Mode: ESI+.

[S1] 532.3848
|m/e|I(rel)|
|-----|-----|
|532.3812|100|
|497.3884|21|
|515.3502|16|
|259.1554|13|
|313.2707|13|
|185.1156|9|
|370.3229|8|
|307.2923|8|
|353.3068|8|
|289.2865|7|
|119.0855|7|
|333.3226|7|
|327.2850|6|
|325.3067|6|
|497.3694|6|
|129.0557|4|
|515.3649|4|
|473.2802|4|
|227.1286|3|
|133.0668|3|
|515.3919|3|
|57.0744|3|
Small ions: 129.0557 C6H9O3+, 119.0855 C9H11+. No formula scored well. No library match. RT 241 s.

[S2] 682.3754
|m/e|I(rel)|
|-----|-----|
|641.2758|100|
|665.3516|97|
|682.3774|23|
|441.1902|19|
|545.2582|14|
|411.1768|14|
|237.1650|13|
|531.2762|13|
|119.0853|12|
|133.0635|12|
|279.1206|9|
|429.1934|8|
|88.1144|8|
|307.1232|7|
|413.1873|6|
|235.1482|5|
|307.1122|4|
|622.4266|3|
Mass differences fit NH3 to 665.3516. Small ions: 119.0853 C9H11+. No formula scored well. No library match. RT 254 s.

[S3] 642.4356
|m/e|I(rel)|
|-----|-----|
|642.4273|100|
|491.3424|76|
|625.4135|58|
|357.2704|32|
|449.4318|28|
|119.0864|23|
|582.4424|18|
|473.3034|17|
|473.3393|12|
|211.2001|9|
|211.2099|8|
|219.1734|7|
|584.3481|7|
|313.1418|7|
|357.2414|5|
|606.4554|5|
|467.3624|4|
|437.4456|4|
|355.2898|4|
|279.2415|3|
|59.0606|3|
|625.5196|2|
Mass differences fit NH3 to 625.4135. Small ions: 119.0864 C9H11+. No formula scored well. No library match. RT 256 s.

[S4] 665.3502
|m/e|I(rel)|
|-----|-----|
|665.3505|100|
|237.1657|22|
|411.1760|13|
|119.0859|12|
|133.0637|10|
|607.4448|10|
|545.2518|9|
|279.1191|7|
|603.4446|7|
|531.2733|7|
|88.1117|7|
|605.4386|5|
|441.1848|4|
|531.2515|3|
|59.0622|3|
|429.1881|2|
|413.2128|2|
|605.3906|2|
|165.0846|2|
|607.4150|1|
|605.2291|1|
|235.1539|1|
Small ions: 119.0859 C9H11+, 88.1117 C5H14N+. No formula scored well. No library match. RT 257 s.

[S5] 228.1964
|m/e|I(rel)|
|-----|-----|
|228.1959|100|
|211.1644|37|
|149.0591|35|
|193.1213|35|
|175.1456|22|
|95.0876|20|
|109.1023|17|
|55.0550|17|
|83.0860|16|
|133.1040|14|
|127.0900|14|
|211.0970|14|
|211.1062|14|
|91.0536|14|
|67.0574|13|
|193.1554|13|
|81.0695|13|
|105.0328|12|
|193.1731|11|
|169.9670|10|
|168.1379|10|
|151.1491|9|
Composition C13H26NO2+; not identified further. RT 260 s.

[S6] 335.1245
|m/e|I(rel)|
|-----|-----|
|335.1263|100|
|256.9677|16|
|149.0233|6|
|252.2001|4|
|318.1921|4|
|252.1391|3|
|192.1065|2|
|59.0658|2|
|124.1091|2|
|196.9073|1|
Composition C19H20NaO4+; not identified further. Another ion of the same compound would help confirm this. RT 263 s.

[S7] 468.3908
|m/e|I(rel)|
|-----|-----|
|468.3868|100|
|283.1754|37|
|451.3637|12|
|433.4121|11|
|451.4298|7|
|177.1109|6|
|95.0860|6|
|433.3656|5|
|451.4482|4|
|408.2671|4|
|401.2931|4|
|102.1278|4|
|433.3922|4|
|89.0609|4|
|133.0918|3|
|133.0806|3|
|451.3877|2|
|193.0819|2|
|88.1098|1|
Mass differences fit NH3 to 451.3637. Small ions: 102.1278 C6H16N+, 95.0860 C7H11+, 89.0609 C4H9O2+. No formula scored well. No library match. RT 264 s.

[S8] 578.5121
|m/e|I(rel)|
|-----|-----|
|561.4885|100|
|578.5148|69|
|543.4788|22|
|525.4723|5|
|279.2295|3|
Likely formula C36H64O4 ([M+NH4]+, ion C36H68NO4+). Class: Fatty Acyls. Estimated probability 0.86. RT 266 s.
Annotated peaks: m/z 543.4788 C36H63O3+ (loss of H2O + NH3) | m/z 561.4885 C36H65O4+ (loss of NH3) | m/z 578.5148 C36H68NO4+ precursor
Ranked candidates for C36H64O4 [M+NH4]+: 0.30 CCCCCCC1C=CC(CCCCCCCC(=O)O)C(C=CCCCCCCCC(=O)O)C1CCCCCC | 0.13 CCCCCC=CCC1C(CCCCCC)C=CC(CCCCCCCC(=O)O)C1CCCCCCCC(=O)O | 0.09 CCCCCC1C=CC(CCCCCCCCC(=O)O)C(C=CCCCCCCCCC(=O)O)C1CCCCC | 0.48 not listed

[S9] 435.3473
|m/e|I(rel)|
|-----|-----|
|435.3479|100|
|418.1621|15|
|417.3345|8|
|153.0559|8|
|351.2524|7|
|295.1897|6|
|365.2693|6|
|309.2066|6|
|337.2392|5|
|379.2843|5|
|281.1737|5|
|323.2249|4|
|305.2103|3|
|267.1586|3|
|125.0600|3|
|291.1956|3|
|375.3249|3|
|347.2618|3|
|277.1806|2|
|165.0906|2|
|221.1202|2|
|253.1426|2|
Likely formula C27H46O4 ([M+H]+, ion C27H47O4+). Estimated probability 0.78. RT 268 s.
Annotated peaks: m/z 125.0600 C7H9O2+ | m/z 153.0559 C8H9O3+ | m/z 165.0906 C10H13O2+ | m/z 267.1586 C15H23O4+ | m/z 277.1806 C17H25O3+ | m/z 291.1956 C18H27O3+ | m/z 295.1897 C17H27O4+ | m/z 305.2103 C19H29O3+ | m/z 309.2066 C18H29O4+ | m/z 337.2392 C20H33O4+ (loss of C7H14) | m/z 351.2524 C21H35O4+ (loss of C6H12) | m/z 365.2693 C22H37O4+ (loss of C5H10) | m/z 375.3249 C25H43O2+ (loss of C2H4O2) | m/z 379.2843 C23H39O4+ (loss of C4H8) | m/z 435.3479 C27H47O4+ precursor

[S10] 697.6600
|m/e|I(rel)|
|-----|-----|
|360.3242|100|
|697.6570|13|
Best ion formula, uncertain: C44H86N2NaO2+. Another ion of the same compound would help confirm this. Estimated probability 0.84. RT 269 s.
Annotated peaks: m/z 360.3242 C22H43NNaO+ | m/z 697.6570 C44H86N2NaO2+ precursor

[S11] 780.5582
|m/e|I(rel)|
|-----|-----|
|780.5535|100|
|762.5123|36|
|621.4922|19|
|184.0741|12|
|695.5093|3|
Composition C44H79NO8P+; not identified further. RT 269 s.

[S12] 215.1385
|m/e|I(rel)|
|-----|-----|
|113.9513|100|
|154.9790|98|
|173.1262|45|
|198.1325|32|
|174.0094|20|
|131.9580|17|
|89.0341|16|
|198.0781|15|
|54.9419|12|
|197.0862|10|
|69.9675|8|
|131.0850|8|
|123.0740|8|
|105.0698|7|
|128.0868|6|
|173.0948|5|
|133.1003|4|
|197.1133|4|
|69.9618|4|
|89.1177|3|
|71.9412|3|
No formula scored well. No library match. RT 270 s.

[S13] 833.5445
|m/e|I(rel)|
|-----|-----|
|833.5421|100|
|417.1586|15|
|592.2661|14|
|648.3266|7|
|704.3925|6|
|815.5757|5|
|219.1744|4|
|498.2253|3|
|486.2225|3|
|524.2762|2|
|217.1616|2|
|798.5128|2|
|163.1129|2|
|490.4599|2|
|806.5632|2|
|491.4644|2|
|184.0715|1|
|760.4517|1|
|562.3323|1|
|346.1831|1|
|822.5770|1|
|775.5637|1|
Mass differences fit H2O + NH3 to 798.5128. Small ions: 163.1129 C11H15O+. No formula scored well. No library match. RT 273 s.

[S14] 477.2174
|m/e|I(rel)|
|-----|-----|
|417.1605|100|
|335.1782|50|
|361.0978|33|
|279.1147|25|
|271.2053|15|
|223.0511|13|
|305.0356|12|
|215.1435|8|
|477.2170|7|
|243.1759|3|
Tentative formulas, best first: C31H29N2O3+, score 0.17. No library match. RT 274 s.

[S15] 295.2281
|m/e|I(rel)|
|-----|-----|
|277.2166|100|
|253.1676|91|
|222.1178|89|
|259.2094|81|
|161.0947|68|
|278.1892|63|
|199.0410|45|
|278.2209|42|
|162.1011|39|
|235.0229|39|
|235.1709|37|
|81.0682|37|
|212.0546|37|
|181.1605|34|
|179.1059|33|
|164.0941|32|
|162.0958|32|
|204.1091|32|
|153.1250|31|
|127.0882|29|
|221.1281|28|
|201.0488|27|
Best ion formula, uncertain: C18H31O3+. This spectrum alone may not be enough to confirm it. RT 299 s.

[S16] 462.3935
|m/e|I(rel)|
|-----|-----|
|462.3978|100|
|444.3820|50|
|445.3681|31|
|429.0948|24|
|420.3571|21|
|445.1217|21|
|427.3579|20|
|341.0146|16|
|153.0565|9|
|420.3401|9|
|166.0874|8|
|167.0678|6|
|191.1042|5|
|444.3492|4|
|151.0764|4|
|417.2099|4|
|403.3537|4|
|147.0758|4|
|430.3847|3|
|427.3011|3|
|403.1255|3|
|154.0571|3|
Mass differences fit NH3 to 445.3681, H2O + NH3 to 427.3579. No formula scored well. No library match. RT 299 s.

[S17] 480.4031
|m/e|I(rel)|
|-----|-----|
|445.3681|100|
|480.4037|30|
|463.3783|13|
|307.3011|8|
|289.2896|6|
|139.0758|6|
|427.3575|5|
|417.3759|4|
Likely formula C29H50O4 ([M+NH4]+, ion C29H54NO4+). Estimated probability 0.82. RT 300 s.
Annotated peaks: m/z 139.0758 C8H11O2+ | m/z 289.2896 C21H37+ | m/z 307.3011 C21H39O+ | m/z 427.3575 C29H47O2+ (loss of 2 H2O + NH3) | m/z 445.3681 C29H49O3+ (loss of H2O + NH3) | m/z 463.3783 C29H51O4+ (loss of NH3) | m/z 480.4037 C29H54NO4+ precursor
Ranked candidates for C29H50O4 [M+NH4]+: 0.19 Alpha-Tocospiro A, CC(=O)C1(O)C(C)=C(C)C(=O)C12CCC(C)(CCCC(C)CCCC(C)CCCC(C)C)O2 | 0.12 CC1=C(C)C(=O)C2(CCC(C)(O)CCCC(C)CCCC(C)CCCC(C)C)OC2(C)C1=O | 0.07 CC(=O)C12OC(C)(CCCC(C)CCCC(C)CCCC(C)C)CCC1(O)C(=O)C(C)=C2C | 0.62 not listed

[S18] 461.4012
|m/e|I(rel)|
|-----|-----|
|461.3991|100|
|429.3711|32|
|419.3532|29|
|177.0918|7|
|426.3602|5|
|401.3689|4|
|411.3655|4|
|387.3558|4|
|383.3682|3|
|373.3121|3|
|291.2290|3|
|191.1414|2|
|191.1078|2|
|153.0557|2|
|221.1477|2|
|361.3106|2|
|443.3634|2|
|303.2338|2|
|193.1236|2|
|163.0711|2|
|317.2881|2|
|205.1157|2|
Likely formula C30H52O3 ([M+H]+, ion C30H53O3+). RT 304 s.

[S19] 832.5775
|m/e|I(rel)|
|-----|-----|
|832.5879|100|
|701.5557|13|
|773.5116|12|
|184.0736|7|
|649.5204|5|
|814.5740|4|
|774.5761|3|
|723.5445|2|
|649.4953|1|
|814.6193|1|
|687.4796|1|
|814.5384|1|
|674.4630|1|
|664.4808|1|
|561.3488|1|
Best ion formula, uncertain: C46H84NNaO8P+. Another ion of the same compound would help confirm this. Estimated probability 0.84. RT 311 s.
Annotated peaks: m/z 723.5445 C44H77NaO4P+ | m/z 773.5116 C43H75NaO8P+ (loss of C3H9N) | m/z 774.5761 C44H82NNaO6P+ (loss of C2H2O2) | m/z 814.5740 C46H82NNaO7P+ (loss of H2O) | m/z 832.5879 C46H84NNaO8P+ precursor

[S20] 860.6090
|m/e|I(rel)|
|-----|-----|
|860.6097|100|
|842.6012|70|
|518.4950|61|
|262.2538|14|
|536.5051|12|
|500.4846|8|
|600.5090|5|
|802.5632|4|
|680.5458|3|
A weak lead: Hex2Cer 34:2;O2, C46H85NO13, [M+H]+. Estimated probability 0.82. RT 319 s.
Annotated peaks: m/z 262.2538 C18H32N+ | m/z 500.4846 C34H62NO+ | m/z 518.4950 C34H64NO2+ | m/z 536.5051 C34H66NO3+ | m/z 680.5458 C40H74NO7+ | m/z 842.6012 C46H84NO12+ (loss of H2O) | m/z 860.6097 C46H86NO13+ precursor

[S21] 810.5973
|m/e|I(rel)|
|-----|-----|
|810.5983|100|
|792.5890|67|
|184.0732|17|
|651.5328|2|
Probably PC 38:4, C46H84NO8P, as [M+H]+. Estimated probability 0.81. RT 324 s.
Annotated peaks: m/z 184.0732 C5H15NO4P+ | m/z 792.5890 C46H83NO7P+ (loss of H2O) | m/z 810.5983 C46H85NO8P+ precursor

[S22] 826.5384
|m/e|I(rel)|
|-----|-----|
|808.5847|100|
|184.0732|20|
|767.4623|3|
Composition C46H78NNaO8P+; not identified further. A better scan would help confirm this. Some main peaks are unassigned, so the spectrum may be mixed. RT 332 s.

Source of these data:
Run type: pooled QC
Project: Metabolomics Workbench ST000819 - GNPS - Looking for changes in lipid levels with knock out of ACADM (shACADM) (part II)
Tags: Metabolomics Workbench, ST000819, MS analysis
Repository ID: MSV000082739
